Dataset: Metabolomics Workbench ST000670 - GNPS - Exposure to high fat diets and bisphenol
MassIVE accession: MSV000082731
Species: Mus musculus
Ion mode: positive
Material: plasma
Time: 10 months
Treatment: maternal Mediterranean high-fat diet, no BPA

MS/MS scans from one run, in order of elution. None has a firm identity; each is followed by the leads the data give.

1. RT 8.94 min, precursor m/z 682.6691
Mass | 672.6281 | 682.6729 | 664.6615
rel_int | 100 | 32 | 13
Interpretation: The ion is C43H88NO4+. Some main peaks are unassigned, so the spectrum may be mixed.

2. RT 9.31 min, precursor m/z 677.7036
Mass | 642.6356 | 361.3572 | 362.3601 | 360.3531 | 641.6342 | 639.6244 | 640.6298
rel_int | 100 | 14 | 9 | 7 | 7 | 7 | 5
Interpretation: Reads as inorganic or metal-containing ion. Estimated probability 0.80.

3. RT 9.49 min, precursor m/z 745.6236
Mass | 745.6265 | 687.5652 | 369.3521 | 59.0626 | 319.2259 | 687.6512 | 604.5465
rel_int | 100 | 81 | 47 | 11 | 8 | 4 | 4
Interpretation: Ion formula probably C49H86KO2+.

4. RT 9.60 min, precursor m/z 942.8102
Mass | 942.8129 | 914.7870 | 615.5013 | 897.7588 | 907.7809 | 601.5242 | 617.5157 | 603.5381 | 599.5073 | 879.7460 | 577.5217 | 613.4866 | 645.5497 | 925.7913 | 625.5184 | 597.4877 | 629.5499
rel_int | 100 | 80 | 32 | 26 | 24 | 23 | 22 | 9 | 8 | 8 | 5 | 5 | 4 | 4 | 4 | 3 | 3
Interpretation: Ion formula probably C57H109NNaO7+. This ion alone may not settle the call. Estimated probability 0.62.
Assigned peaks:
- m/z 942.8129 C57H109NNaO7+ (precursor)
- m/z 925.7913 C57H106NaO7+
- m/z 914.7870 C55H105NNaO7+
- m/z 897.7588 C55H102NaO7+
- m/z 625.5184 C39H70NaO4+
- m/z 615.5013 C37H68NaO5+
- m/z 613.4866 C37H66NaO5+
- m/z 601.5242 C39H69O4+
- m/z 599.5073 C37H68NaO4+
- m/z 597.4877 C37H66NaO4+

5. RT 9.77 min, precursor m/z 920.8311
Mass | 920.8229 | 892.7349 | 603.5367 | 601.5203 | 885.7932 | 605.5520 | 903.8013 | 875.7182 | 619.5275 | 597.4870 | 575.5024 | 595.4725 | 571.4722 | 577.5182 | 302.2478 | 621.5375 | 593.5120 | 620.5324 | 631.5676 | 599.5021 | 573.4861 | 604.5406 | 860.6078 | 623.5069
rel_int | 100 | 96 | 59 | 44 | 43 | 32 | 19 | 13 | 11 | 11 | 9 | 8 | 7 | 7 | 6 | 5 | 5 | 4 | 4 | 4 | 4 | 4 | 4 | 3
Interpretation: The ion is C57H110NO7+. Likely class: Glycerolipids. A better scan would help confirm this. Estimated probability 0.96.
Assigned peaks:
- m/z 920.8229 C57H110NO7+ (precursor)
- m/z 903.8013 C57H107O7+
- m/z 885.7932 C57H105O6+
- m/z 631.5676 C41H75O4+
- m/z 619.5275 C39H71O5+
- m/z 605.5520 C39H73O4+
- m/z 603.5367 C39H71O4+
- m/z 593.5120 C37H69O5+
- m/z 577.5182 C37H69O4+
- m/z 575.5024 C37H67O4+
- m/z 302.2478 C20H32NO+

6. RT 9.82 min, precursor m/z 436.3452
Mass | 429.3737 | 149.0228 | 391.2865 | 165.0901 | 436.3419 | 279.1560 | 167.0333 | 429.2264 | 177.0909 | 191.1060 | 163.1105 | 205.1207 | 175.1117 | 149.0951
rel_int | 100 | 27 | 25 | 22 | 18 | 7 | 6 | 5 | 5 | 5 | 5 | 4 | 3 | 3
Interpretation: Ion formula probably C26H46NO4+. Some main peaks are unassigned, so the spectrum may be mixed.

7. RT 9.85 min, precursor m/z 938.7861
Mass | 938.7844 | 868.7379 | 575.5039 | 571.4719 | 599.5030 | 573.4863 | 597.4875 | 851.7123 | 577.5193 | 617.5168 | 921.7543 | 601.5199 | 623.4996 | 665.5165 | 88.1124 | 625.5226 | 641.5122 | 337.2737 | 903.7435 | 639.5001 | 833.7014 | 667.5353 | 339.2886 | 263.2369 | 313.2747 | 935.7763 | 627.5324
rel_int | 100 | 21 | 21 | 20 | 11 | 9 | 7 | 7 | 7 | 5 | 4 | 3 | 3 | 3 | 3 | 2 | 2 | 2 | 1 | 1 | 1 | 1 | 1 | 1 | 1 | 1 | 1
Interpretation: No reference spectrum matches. Formula: undetermined. Neutral losses: NH3 to 921.7543. Fragments with one fitting formula: 88.1124 C5H14N+.

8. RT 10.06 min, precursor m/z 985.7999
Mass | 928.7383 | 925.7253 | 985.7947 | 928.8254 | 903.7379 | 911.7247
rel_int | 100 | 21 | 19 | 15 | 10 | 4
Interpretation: Ion formula probably C63H105N2O6+. This ion alone may not settle the call. Estimated probability 0.53.
Assigned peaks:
- m/z 985.7947 C63H105N2O6+ (precursor)
- m/z 928.7383 C60H98NO6+
- m/z 925.7253 C61H97O6+
- m/z 911.7247 C59H95N2O5+
- m/z 903.7379 C61H95N2O3+

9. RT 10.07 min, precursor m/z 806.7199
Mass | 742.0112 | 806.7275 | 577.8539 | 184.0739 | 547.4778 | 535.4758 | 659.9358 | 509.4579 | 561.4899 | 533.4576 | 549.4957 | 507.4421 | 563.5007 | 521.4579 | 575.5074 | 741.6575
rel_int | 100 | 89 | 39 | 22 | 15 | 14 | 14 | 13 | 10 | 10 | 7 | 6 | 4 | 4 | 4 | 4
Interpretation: Ion formula probably C50H96NO6+.

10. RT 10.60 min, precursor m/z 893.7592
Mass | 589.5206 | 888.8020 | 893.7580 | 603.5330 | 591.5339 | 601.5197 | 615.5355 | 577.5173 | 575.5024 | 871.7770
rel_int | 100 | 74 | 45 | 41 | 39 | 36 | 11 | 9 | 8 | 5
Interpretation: Ion formula probably C56H102NaO6+.

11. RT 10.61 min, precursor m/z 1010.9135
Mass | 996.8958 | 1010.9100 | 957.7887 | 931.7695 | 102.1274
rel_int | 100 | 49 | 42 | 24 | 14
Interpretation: Ion formula probably C65H120NO6+. Estimated probability 0.70.
Assigned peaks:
- m/z 1010.9100 C65H120NO6+ (precursor)
- m/z 996.8958 C64H118NO6+

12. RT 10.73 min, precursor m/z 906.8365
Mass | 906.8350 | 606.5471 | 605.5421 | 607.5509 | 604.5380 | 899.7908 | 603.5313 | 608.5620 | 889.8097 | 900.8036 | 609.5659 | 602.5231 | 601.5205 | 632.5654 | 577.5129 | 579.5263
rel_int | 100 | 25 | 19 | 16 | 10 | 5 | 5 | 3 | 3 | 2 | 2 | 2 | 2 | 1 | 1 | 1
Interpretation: Ion formula probably C57H110NO6+. What was isolated is the M+2 isotope of that ion. Estimated probability 0.52.

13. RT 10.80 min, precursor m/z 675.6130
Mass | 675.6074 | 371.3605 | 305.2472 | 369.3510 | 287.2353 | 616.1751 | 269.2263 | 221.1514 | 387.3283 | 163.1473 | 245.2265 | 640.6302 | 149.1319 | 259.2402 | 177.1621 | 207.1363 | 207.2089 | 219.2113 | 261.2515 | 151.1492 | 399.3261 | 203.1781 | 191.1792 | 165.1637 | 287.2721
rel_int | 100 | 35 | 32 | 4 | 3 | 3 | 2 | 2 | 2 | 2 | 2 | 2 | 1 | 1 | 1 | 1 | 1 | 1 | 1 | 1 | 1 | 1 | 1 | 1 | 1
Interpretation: Ion formula probably C47H79O2+. Estimated probability 0.68.
Assigned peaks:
- m/z 675.6074 C47H79O2+ (precursor)
- m/z 387.3283 C26H43O2+
- m/z 369.3510 C27H45+
- m/z 305.2472 C20H33O2+
- m/z 287.2353 C20H31O+
- m/z 269.2263 C20H29+
- m/z 245.2265 C18H29+
- m/z 163.1473 C12H19+
- m/z 149.1319 C11H17+

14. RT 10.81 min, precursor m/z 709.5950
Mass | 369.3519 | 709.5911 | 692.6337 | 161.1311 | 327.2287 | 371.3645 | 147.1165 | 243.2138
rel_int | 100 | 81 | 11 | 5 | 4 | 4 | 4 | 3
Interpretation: Tentatively SE 28:1/20:4, CCCCCC=CCC=CCC=CCC=CCCCC(=O)OC1CCC2(C)C(=CCC3C2CCC2(C)C(C(C)CCC(C)C(C)C)CCC32)C1 or a related isomer (C48H78O2, [M+Na]+). This ion alone may not settle the call. Estimated probability 0.55.
Assigned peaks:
- m/z 709.5911 C48H78NaO2+ (precursor)
- m/z 327.2287 C20H32NaO2+

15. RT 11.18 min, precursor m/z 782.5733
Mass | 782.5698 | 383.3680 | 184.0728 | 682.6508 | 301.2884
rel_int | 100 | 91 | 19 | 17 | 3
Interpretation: C44H81NO8P+; most likely C44H80NO8P as [M+H]+. No structure assigned. A better scan would help confirm this. Estimated probability 0.71.
Assigned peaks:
- m/z 782.5698 C44H81NO8P+ (precursor)
- m/z 383.3680 C28H47+
- m/z 184.0728 C5H15NO4P+

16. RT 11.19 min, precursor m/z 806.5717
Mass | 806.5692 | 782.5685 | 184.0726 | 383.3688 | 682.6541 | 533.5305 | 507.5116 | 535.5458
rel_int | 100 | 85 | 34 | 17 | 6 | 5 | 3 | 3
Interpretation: The ion is C46H81NO8P+.

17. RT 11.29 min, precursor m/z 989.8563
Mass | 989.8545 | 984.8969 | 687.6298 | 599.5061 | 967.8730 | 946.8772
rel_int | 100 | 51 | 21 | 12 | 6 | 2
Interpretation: Ion formula probably C63H114NaO6+.

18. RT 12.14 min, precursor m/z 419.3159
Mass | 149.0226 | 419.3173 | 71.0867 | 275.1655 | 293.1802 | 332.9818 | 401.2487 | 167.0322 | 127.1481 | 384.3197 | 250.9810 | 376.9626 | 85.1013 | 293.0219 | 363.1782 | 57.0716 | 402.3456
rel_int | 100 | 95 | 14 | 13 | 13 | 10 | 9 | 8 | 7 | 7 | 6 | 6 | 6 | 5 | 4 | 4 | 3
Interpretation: Ion formula probably C26H43O4+. The call may need more than this one scan. Estimated probability 0.67.
Assigned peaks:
- m/z 419.3173 C26H43O4+ (precursor)
- m/z 275.1655 C17H23O3+
- m/z 149.0226 C8H5O3+
- m/z 127.1481 C9H19+
- m/z 85.1013 C6H13+
- m/z 71.0867 C5H11+

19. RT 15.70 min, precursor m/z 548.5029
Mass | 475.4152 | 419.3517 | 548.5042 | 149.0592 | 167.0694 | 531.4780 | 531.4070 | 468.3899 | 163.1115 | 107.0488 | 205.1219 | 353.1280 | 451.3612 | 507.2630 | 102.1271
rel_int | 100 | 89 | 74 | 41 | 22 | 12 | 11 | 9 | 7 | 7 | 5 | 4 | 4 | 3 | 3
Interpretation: Likely Irganox 1076, CCCCCCCCCCCCCCCCCCOC(=O)CCc1cc(C(C)(C)C)c(O)c(C(C)(C)C)c1 or a close isomer (C35H62O3, [M+NH4]+). Likely class: Fatty Acyls. Estimated probability 0.86.
Assigned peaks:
- m/z 548.5042 C35H66NO3+ (precursor)
- m/z 531.4780 C35H63O3+
- m/z 475.4152 C31H55O3+
- m/z 419.3517 C27H47O3+
- m/z 205.1219 C13H17O2+
- m/z 167.0694 C9H11O3+
- m/z 163.1115 C11H15O+
- m/z 149.0592 C9H9O2+
- m/z 107.0488 C7H7O+
Candidates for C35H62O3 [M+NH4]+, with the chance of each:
- Irganox 1076, CCCCCCCCCCCCCCCCCCOC(=O)CCc1cc(C(C)(C)C)c(O)c(C(C)(C)C)c1 38%
- octadecyl 3-(2,3-ditert-butyl-4-hydroxyphenyl)propanoate, CCCCCCCCCCCCCCCCCCOC(=O)CCc1ccc(O)c(C(C)(C)C)c1C(C)(C)C 3%
- something else 59%

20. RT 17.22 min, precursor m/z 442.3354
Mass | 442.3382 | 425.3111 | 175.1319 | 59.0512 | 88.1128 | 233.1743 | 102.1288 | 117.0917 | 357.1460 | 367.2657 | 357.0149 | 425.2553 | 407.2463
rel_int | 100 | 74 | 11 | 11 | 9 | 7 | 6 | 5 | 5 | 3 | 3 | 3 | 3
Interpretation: Likely PPG (7), CC(O)COC(C)COC(C)COC(C)COC(C)COC(C)COC(C)CO or a close isomer (C21H44O8, [M+NH4]+). Likely class: Organooxygen compounds. Estimated probability 0.75.
Assigned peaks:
- m/z 442.3382 C21H48NO8+ (precursor)
- m/z 425.3111 C21H45O8+
- m/z 233.1743 C12H25O4+
- m/z 175.1319 C9H19O3+
- m/z 117.0917 C6H13O2+
Candidates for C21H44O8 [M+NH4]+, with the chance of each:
- PPG (7), CC(O)COC(C)COC(C)COC(C)COC(C)COC(C)COC(C)CO 20%
- CC(O)COCC(C)OCC(C)OCC(C)OCC(C)OCC(C)OCC(C)O 7%
- OCCCOCCCOCCCOCCCOCCCOCCCOCCCO 6%
- something else 67%

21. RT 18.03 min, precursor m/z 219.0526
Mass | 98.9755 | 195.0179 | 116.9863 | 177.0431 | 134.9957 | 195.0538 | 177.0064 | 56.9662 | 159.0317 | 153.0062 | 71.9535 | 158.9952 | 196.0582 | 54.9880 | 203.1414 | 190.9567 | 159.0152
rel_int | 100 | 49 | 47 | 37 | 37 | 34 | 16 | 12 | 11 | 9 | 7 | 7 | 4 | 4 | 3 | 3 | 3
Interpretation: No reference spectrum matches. Formula: undetermined. Neutral losses: C2H2O to 177.0431, C3H6 to 177.0064, C2H4O2 to 159.0317.
